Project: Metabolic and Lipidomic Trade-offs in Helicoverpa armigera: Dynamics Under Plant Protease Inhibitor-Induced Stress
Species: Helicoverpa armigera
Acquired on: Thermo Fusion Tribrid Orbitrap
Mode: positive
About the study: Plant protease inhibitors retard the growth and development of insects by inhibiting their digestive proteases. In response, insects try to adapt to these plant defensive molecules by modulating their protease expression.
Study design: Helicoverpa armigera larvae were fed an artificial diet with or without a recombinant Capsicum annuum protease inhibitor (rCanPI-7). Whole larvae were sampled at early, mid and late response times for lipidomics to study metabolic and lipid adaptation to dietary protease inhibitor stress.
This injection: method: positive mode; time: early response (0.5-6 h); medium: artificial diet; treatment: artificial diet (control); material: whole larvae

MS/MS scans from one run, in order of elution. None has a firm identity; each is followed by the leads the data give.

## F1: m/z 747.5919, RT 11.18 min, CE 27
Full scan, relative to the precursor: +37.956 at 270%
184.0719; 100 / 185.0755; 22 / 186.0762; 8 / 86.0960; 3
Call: Likely the lipid SM 36:2;O3 (C41H81N2O7P, [M+H]+). What was isolated is the M+2 isotope of that ion.

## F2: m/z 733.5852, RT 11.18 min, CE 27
184.0720; 100 [C5H15NO4P+] / 185.0755; 11 / 86.0959; 2
Call: A weak lead: SM 35:1;O3, C40H81N2O7P, [M+H]+. The spectrum may be mixed.

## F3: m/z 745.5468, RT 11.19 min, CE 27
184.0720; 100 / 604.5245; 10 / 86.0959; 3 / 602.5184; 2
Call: Ranked ion formulas (unconfirmed): C40H78N2O8P+ (100% of fragment height). The spectrum may be mixed.

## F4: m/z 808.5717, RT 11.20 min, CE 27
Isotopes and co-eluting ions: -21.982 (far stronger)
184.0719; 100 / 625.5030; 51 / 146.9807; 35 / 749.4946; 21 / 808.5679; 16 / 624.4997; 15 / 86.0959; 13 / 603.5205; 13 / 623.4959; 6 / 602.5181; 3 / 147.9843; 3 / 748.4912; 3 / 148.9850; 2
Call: Precursor loses C3H9N to 749.4946. Low-mass fragments fit 86.0959 C5H12N+.

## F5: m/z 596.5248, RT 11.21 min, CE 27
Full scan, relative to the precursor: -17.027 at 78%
277.2141; 100 [C18H29O2+] / 279.2297; 89 [C18H31O2+] / 95.0850; 36 [C7H11+] / 161.1312; 35 [C12H17+] / 81.0694; 31 [C6H9+] / 151.1106; 29 [C10H15O+] / 99.0798; 28 [C6H11O+] / 179.1417; 28 [C12H19O+] / 125.0953; 25 [C8H13O+] / 109.1005; 23 [C8H13+] / 189.1105; 23 [C9H17O4+] / 295.2242; 22 [C18H31O3+] / 195.1364; 22 [C12H19O2+] / 135.1159; 22 [C10H15+]
Call: Best ion formula, uncertain: C36H70NO5+. This spectrum alone may not be enough to confirm it.

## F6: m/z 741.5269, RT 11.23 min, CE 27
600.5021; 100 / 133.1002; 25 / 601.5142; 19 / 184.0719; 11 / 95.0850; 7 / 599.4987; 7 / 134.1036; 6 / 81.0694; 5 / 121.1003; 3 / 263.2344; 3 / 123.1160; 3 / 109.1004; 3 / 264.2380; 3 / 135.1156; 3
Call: The ion is C41H75NO8P+. What was isolated is the M+1 isotope of that ion.

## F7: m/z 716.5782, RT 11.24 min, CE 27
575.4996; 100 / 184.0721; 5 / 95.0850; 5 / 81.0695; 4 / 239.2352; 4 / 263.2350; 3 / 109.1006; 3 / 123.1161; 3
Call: The ion is C40H80N2O6P+. What was isolated is the M+1 isotope of that ion. The spectrum may be mixed.

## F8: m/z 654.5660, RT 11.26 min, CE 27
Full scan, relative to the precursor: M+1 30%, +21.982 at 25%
339.2867; 100 [C21H39O3+] / 619.5252; 21 [C39H71O5+] / 355.2815; 19 [C21H39O4+] / 337.2710; 19 [C21H37O3+] / 601.5146; 19 [C39H69O4+] / 263.2351; 9 [C18H31O+] / 95.0850; 8 [C7H11+] / 121.1004; 7 [C9H13+] / 245.2244; 7 [C18H29+] / 109.1005; 6 [C8H13+] / 341.3021; 6 [C21H41O3+] / 229.1419; 6 [C12H21O4+] / 81.0694; 6 [C6H9+] / 477.3904; 6
Call: Best ion formula, uncertain: C39H76NO6+.

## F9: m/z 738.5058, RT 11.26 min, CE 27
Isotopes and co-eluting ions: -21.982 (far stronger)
597.4811; 100 [C37H66NaO4+] / 164.0072; 84 [C2H8NNaO4P+] / 234.2199; 43 [C16H28N+] / 575.4993; 41 / 120.9653; 35 / 558.5203; 34 / 695.4566; 28 [C37H69NaO8P+] / 738.5003; 21 [C39H74NNaO8P+ (precursor)] / 220.2042; 8 [C15H26N+] / 335.2560; 7 [C21H35O3+] / 248.2355; 6 [C17H30N+] / 439.2188; 5 [C21H37NaO6P+] / 615.4922; 4 [C37H68NaO5+] / 145.9967; 4
Call: C39H74NNaO8P+; most likely C39H74NO8P as [M+Na]+. No structure assigned. Likely class: Glycerophospholipids.

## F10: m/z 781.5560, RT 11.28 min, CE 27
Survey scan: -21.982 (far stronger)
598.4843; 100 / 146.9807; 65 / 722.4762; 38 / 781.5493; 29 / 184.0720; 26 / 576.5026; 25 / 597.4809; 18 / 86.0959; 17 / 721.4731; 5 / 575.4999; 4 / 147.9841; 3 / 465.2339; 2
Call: [M+Na]+ of PC 34:2, C42H80NO8P. What was isolated is the M+1 isotope of that ion.

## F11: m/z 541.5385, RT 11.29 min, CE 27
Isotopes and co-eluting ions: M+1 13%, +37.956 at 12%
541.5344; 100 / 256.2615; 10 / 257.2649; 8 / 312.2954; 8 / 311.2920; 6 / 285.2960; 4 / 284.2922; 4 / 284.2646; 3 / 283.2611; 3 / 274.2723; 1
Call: The ion is C34H70NO3+. What was isolated is the M+1 isotope of that ion.

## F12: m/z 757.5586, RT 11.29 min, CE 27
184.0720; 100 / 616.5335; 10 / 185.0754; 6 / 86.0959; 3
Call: The ion is C42H79NO8P+. Likely class: Glycerophospholipids. What was isolated is the M+1 isotope of that ion.

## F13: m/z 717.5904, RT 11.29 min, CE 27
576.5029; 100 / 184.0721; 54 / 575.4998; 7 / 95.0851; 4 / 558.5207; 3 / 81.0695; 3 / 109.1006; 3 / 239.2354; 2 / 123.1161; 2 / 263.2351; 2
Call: The ion is C40H82N2O6P+. The spectrum may be mixed.

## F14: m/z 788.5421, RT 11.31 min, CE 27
184.0721; 100 [C5H15NO4P+] / 603.5305; 46 [C39H71O4+] / 185.0756; 43 / 186.0764; 42 / 187.0798; 10 / 86.0959; 4 [C5H12N+] / 95.0850; 3
Call: Likely the lipid PS 36:2 (C42H78NO10P, [M+H]+). The spectrum may be mixed.

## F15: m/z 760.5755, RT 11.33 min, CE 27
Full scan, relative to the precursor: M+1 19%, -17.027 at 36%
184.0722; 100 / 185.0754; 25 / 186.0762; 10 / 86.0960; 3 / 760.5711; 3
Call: [M+H]+ of PC 34:2, C42H80NO8P. What was isolated is the M+2 isotope of that ion.

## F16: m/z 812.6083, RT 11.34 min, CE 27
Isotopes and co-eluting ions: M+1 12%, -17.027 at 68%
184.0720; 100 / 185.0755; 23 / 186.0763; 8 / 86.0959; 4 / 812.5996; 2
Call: [M+H]+ of PC 38:4, C46H84NO8P. What was isolated is the M+2 isotope of that ion.

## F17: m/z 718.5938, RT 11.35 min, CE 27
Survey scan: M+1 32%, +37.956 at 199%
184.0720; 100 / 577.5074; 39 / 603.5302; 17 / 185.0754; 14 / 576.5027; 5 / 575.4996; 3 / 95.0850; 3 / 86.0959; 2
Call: [M+H]+ of SM 35:1;O2, C40H81N2O6P. What was isolated is the M+1 isotope of that ion.

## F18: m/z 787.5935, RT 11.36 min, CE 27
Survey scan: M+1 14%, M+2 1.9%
184.0722; 100 [C5H15NO4P+] / 185.0755; 34 / 186.0763; 24 / 86.0960; 4 / 187.0797; 3 / 787.5887; 3 [C43H84N2O8P+ (precursor)]
Call: Best ion formula, uncertain: C43H84N2O8P+. This ion alone may not settle the call.

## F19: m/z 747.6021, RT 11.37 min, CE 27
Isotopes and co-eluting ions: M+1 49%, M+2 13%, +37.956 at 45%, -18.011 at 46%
184.0720; 100 [C5H15NO4P+] / 185.0753; 5 / 86.0959; 2
Call: C41H84N2O7P+; most likely C41H83N2O7P as [M+H]+. No structure assigned.

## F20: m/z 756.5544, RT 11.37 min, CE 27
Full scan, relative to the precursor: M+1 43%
184.0720; 100 [C5H15NO4P+] / 615.5304; 30 [C40H71O4+] / 86.0959; 3
Call: The ion is C42H79NO8P+. Likely class: Glycerophospholipids. A better scan would help confirm this.

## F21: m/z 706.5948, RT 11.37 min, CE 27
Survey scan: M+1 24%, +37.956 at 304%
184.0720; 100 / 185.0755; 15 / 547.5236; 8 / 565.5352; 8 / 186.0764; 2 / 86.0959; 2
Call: The ion is C39H82N2O6P+. Likely class: Sphingolipids. What was isolated is the M+1 isotope of that ion.

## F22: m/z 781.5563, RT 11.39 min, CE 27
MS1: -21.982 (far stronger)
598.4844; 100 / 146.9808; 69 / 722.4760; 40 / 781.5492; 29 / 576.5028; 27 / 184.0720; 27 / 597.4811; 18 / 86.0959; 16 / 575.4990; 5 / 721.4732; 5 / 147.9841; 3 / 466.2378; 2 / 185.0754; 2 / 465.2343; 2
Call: [M+Na]+ of PC 34:2, C42H80NO8P. What was isolated is the M+1 isotope of that ion.

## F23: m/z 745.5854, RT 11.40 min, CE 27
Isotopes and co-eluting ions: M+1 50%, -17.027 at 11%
184.0720; 100 [C5H15NO4P+] / 604.5261; 12 [C38H70NO4+] / 208.2045; 3 / 86.0960; 3 / 602.5182; 3 / 547.5240; 2
Call: C41H82N2O7P+; most likely C41H81N2O7P as [M+H]+. No structure assigned.

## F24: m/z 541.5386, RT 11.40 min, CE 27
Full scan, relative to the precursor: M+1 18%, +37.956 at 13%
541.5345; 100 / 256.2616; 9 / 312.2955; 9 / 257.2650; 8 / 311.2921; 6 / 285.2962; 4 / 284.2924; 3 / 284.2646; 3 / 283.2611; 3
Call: Best ion formula, uncertain: C34H70NO3+. What was isolated is the M+1 isotope of that ion.

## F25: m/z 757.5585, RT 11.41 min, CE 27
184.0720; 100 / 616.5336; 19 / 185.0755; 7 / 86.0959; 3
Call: The ion is C42H79NO8P+. Likely class: Glycerophospholipids. What was isolated is the M+1 isotope of that ion.

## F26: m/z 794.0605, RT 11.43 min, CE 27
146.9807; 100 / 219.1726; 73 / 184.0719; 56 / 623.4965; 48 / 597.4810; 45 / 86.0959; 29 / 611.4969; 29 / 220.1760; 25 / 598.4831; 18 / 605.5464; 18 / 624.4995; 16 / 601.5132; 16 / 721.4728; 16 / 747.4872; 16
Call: Low-mass fragments fit 86.0959 C5H12N+. The spectrum may be mixed.

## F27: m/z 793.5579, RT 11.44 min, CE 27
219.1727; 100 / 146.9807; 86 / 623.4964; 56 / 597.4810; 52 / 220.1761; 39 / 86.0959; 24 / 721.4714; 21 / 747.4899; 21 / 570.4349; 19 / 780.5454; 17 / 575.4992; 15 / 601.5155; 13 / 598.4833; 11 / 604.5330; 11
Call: Reads as multiply charged ion. This ion alone may not settle the call. The spectrum may be mixed.

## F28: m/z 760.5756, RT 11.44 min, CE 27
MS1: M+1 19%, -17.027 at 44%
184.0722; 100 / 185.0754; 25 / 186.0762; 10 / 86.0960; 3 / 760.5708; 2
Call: [M+H]+ of PC 34:2, C42H80NO8P. What was isolated is the M+2 isotope of that ion.

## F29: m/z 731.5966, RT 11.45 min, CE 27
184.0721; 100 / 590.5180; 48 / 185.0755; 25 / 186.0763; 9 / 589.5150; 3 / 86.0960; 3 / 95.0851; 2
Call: Best ion formula, uncertain: C41H82N2O6P+. What was isolated is the M+2 isotope of that ion. The spectrum may be mixed.
